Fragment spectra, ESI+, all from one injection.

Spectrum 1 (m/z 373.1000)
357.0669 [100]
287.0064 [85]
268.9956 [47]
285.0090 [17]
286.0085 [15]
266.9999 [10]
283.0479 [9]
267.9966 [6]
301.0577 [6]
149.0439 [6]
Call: Formula candidates: C16H18N2NaO7+ (score 0.16, explains 77%). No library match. tR 817 s.

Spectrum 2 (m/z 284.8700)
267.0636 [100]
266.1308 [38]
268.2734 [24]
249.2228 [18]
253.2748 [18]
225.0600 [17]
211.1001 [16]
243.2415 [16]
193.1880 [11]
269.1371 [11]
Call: Reads as inorganic or metal-containing ion. A better scan would help confirm this. tR 232 s.

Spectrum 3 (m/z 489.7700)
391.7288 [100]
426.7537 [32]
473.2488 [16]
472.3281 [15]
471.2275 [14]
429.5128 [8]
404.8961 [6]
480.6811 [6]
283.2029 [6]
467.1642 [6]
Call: Reads as inorganic or metal-containing ion. A better scan would help confirm this. tR 185 s.

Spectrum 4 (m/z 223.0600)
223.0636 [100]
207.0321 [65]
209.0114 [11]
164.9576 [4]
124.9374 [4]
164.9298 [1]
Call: Reads as siloxane background ion. tR 240 s.

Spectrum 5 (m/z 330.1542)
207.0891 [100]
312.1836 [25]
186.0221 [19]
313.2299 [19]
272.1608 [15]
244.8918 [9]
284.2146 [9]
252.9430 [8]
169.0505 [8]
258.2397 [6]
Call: Formula candidates: C15H24NO7+ (score 0.09, explains 33%). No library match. tR 186 s.

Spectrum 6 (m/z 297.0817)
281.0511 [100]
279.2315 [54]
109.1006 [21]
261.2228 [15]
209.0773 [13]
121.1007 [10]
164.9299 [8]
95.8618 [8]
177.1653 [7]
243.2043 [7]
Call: Reads as siloxane background ion. tR 316 s.

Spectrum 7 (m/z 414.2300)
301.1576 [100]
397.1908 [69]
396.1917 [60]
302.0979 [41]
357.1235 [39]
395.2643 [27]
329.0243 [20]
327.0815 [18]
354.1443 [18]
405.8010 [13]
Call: Formula candidates: C24H32NO5+ (score 0.14, explains 40%). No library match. tR 470 s.

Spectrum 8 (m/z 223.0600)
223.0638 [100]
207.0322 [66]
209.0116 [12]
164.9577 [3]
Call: Reads as siloxane background ion. tR 304 s.

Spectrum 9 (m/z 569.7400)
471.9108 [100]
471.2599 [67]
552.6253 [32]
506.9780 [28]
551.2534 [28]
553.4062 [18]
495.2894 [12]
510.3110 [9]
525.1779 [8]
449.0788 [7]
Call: Reads as inorganic or metal-containing ion. A better scan would help confirm this. tR 237 s.

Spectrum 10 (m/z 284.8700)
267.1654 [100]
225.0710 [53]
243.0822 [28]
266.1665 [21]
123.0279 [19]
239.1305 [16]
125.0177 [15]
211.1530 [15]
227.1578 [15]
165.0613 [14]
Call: Reads as inorganic or metal-containing ion. A better scan would help confirm this. tR 331 s.

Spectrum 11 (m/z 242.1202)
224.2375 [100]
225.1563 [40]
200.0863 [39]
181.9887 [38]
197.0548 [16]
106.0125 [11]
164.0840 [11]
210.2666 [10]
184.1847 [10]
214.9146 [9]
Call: No formula scored well. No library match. tR 515 s.

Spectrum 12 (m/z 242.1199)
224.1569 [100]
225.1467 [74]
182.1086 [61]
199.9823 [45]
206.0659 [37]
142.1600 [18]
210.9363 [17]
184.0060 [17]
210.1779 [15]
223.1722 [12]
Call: No formula scored well. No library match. tR 1008 s.

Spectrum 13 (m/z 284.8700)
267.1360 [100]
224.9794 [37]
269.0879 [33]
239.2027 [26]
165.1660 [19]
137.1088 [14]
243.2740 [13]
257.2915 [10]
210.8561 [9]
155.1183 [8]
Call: Reads as inorganic or metal-containing ion. A better scan would help confirm this. tR 198 s.

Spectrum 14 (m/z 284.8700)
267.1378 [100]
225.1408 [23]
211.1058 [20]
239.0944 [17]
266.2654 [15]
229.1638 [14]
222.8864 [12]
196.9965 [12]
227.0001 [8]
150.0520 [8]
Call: Reads as inorganic or metal-containing ion. A better scan would help confirm this. tR 302 s.

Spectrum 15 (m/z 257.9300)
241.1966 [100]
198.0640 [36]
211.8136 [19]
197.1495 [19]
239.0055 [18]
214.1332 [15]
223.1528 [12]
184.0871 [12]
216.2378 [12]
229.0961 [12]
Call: No formula scored well. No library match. tR 369 s.

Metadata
Acquired on: LTQ Velos ETD
Sample metadata: method: lipidomics LC-MS/MS positive mode; run type: blank
Study: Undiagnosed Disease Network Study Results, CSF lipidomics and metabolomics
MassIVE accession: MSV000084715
